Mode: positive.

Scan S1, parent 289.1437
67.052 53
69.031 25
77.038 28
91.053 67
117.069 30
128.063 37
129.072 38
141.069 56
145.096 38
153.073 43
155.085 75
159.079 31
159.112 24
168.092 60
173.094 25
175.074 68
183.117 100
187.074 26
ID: C17H21O4+; most likely C17H20O4 as [M+H]+. No structure assigned.

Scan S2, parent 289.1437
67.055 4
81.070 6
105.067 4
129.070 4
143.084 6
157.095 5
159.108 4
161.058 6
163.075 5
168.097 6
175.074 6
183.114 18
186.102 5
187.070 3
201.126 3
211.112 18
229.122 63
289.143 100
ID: C17H21O4+; most likely C17H20O4 as [M+H]+. No structure assigned.
Peak assignments: 67.055: C5H7+; 81.070: C6H9+; 129.070: C10H9+ (loss of C7H12O4); 163.075: C10H11O2+ (loss of C7H10O2); 175.074: C11H11O2+ (loss of C6H10O2); 201.126: C14H17O+ (loss of C3H4O3); 211.112: C15H15O+ (loss of C2H6O3); 229.122: C15H17O2+ (loss of C2H4O2); 289.143: C17H21O4+ (precursor)

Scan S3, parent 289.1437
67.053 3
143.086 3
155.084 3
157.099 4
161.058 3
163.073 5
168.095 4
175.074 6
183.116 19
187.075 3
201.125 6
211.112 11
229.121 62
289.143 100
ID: C17H21O4+; most likely C17H20O4 as [M+H]+. No structure assigned.
Peak assignments: 67.053: C5H7+; 143.086: C11H11+ (loss of C6H10O4); 175.074: C11H11O2+ (loss of C6H10O2); 183.116: C14H15+ (loss of C3H6O4); 187.075: C12H11O2+ (loss of C5H10O2); 211.112: C15H15O+ (loss of C2H6O3); 229.121: C15H17O2+ (loss of C2H4O2); 289.143: C17H21O4+ (precursor)

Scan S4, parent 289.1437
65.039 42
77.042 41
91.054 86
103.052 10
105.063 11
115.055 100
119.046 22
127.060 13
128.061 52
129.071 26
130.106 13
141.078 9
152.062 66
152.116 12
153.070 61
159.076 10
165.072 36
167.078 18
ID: C17H21O4+; most likely C17H20O4 as [M+H]+. No structure assigned.
Possible structures for C17H20O4 [M+H]+ (probability): 10-acetyloxydec-2-en-4,6-diynyl 2-methylbut-2-enoate, CC=C(C)C(=O)OCC=CC#CC#CCCCOC(C)=O: 0.18; [(5E,11E)-3-acetyloxytrideca-5,11-dien-7,9-diynyl] acetate, CC=CC#CC#CC=CCC(CCOC(C)=O)OC(C)=O: 0.09; not listed: 0.73
Peak assignments: 65.039: C5H5+; 91.054: C7H7+ (loss of C10H14O4); 115.055: C9H7+ (loss of C8H14O4); 128.061: C10H8+•; 152.062: C12H8+•; 153.070: C12H9+ (loss of C5H12O4)

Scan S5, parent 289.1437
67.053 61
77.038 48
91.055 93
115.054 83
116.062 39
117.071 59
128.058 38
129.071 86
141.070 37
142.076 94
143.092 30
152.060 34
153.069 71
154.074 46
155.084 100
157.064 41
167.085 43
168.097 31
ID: C17H21O4+; most likely C17H20O4 as [M+H]+. No structure assigned.

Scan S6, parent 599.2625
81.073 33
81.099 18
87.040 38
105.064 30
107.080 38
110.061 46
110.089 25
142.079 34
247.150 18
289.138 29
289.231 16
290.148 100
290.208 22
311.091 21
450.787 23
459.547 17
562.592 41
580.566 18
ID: By mass alone: 110.061 C6H8NO+, 107.080 C3H11N2O2+. No confident formula. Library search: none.

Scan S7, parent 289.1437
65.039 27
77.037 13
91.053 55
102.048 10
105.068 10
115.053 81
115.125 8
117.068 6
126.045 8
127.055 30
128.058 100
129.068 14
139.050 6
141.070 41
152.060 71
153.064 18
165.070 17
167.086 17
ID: The ion is C17H21O4+. A better scan would help confirm this.

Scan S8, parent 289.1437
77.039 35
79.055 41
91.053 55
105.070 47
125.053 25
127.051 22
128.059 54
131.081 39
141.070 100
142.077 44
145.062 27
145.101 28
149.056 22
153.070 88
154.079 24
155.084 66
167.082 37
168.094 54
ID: C17H21O4+; most likely C17H20O4 as [M+H]+. No structure assigned. Much of the strong signal is not assigned to this ion.

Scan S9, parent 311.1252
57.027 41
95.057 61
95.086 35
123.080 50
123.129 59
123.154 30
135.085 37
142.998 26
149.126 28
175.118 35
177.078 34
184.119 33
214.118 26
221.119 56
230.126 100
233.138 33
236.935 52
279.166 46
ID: By mass alone: 142.998 C5H3O5+, 95.086 C7H11+. No confident formula. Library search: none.

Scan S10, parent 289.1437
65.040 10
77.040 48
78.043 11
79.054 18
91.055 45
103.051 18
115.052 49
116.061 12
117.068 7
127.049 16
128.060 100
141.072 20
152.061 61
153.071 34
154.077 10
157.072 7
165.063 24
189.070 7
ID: The ion is C17H21O4+. A better scan would help confirm this. Much of the strong signal is not assigned to this ion.

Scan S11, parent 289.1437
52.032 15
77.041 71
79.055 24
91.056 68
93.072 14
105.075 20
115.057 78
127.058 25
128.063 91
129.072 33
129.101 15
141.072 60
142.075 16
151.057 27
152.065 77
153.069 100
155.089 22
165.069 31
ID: By mass alone: 79.055 C6H7+. No confident formula. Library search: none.

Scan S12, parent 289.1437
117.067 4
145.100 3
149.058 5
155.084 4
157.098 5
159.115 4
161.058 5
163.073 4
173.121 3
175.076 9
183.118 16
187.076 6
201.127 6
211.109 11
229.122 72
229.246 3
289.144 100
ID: C17H21O4+; most likely C17H20O4 as [M+H]+. No structure assigned.
Peak assignments: 145.100: C11H13+ (loss of C6H8O4); 175.076: C11H11O2+ (loss of C6H10O2); 183.118: C14H15+ (loss of C3H6O4); 187.076: C12H11O2+ (loss of C5H10O2); 201.127: C14H17O+ (loss of C3H4O3); 229.122: C15H17O2+ (loss of C2H4O2); 289.144: C17H21O4+ (precursor)

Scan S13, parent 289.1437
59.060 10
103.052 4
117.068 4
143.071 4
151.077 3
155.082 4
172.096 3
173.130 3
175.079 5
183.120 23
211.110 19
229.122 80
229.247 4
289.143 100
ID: C17H21O4+; most likely C17H20O4 as [M+H]+. No structure assigned.
Peak assignments: 143.071: C7H11O3+ (loss of C10H10O); 211.110: C15H15O+ (loss of C2H6O3); 229.122: C15H17O2+ (loss of C2H4O2); 289.143: C17H21O4+ (precursor)

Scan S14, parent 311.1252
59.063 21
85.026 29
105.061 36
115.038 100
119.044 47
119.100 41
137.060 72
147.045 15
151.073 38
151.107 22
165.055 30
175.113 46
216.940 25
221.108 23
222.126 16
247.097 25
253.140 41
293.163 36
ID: The ion is C17H20NaO4+. Another ion of the same compound would help confirm this. Much of the strong signal is not assigned to this ion.

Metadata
Organism or sample type: Sarcandra glabra
Acquired on: 6520B Q-TOF LC/MS
Preparation in this study: Purified compound standards analysed by LC-MS/MS on an Agilent 6520B Q-TOF in positive ion mode.
Run details: material: lindenane sesquiterpenoid standard, formula C17H20O4; run type: standard
Dataset: Lindenane sesquiterpenoids from Sarcandra glabra
